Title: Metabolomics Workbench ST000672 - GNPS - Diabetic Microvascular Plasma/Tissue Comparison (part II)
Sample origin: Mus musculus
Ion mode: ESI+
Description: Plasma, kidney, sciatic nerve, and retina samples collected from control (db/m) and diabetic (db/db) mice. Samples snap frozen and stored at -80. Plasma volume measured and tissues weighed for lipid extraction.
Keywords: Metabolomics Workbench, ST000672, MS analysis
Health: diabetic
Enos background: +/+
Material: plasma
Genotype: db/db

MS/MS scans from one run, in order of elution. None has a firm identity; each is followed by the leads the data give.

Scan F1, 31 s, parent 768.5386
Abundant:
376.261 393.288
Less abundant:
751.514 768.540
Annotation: C42H70N7O6+; most likely C21H33N3O3 as [2M+NH4]+. No structure assigned. Another ion of the same compound would help confirm this.
Peaks: 376.261 C21H34N3O3+ | 393.288 C21H37N4O3+ | 751.514 C42H67N6O6+ | 768.540 C42H70N7O6+ precursor

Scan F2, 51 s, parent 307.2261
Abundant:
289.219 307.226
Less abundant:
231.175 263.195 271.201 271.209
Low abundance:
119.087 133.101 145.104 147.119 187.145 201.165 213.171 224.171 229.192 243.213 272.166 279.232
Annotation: C19H31O3+; most likely C19H30O3 as [M+H]+. No structure assigned.

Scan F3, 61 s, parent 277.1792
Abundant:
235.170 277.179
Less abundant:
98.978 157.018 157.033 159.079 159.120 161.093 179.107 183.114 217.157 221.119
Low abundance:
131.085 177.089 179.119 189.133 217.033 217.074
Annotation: Composition C17H25O3+; not identified further. A better scan would help confirm this.

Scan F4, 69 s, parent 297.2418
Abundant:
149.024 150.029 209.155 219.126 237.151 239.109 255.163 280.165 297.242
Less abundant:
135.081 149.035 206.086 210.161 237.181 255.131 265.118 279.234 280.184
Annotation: Ion formula probably C18H33O3+. A better scan would help confirm this. Some main peaks are unassigned, so the spectrum may be mixed.

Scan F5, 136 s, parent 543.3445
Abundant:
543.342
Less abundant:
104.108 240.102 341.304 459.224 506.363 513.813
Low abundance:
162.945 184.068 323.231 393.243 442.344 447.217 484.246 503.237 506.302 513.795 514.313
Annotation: Low-mass fragments fit 104.108 C5H14NO+. Often a marker: 104.108 (choline); isomers are possible.

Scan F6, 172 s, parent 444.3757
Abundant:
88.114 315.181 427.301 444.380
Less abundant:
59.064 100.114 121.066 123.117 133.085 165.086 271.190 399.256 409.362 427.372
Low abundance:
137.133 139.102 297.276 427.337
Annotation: Low-mass fragments fit 137.133 C10H17+, 123.117 C9H15+.

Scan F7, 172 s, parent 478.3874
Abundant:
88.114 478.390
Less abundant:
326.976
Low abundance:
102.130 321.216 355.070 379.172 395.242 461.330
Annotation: Composition C29H52NO4+; not identified further. A better scan would help confirm this.

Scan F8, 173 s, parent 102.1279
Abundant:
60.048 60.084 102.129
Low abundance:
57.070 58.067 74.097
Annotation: Ion formula probably C6H16N+.

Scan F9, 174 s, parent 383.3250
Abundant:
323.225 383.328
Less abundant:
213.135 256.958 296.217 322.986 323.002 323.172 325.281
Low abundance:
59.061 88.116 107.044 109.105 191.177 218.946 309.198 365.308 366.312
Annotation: Low-mass fragments fit 59.061 C2H7N2+.

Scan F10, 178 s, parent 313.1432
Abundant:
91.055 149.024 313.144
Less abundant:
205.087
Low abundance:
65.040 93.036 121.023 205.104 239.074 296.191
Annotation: Likely Benzyl butyl phthalate, CCCCOC(=O)c1ccccc1C(=O)OCc1ccccc1 or a close isomer (C19H20O4, [M+H]+). Class: Benzene and substituted derivatives.
Peaks: 91.055 C7H7+ | 149.024 C8H5O3+ | 205.087 C12H13O3+ | 313.144 C19H21O4+ precursor
Ranked candidates for C19H20O4 [M+H]+: Benzyl butyl phthalate, CCCCOC(=O)c1ccccc1C(=O)OCc1ccccc1 45% | something else 55%

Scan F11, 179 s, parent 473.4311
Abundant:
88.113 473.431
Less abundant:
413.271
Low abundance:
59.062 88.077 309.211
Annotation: Formula candidates: C27H57N2O4+ (53% of fragment height). Under C27H57N2O4+: assigned ions: 88.113 C5H14N+, 88.077 C4H10NO+.

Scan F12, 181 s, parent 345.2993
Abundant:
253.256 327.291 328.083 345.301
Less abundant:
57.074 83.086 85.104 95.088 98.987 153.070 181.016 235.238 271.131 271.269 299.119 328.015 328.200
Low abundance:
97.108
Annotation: Composition C20H41O4+; not identified further. A better scan would help confirm this.

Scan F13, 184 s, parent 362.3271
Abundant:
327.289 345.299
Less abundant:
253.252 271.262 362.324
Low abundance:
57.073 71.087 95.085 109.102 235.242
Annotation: Probably MG 17:0, C20H40O4, as [M+NH4]+.
Peaks: 253.252 C17H33O+ | 327.289 C20H39O3+ | 345.299 C20H41O4+ | 362.324 C20H44NO4+ precursor

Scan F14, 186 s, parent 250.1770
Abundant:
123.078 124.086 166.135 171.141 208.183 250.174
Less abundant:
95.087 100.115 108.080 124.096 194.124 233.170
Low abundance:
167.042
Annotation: Not annotated.

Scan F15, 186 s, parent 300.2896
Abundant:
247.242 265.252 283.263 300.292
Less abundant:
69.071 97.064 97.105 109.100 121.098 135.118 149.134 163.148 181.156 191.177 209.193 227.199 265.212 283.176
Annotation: Ion formula probably C18H38NO2+. Another ion of the same compound would help confirm this.
Peaks: 97.064 C6H9O+ | 135.118 C10H15+ | 149.134 C11H17+ | 163.148 C12H19+ | 247.242 C18H31+ | 265.252 C18H33O+ | 283.263 C18H35O2+ | 300.292 C18H38NO2+ precursor
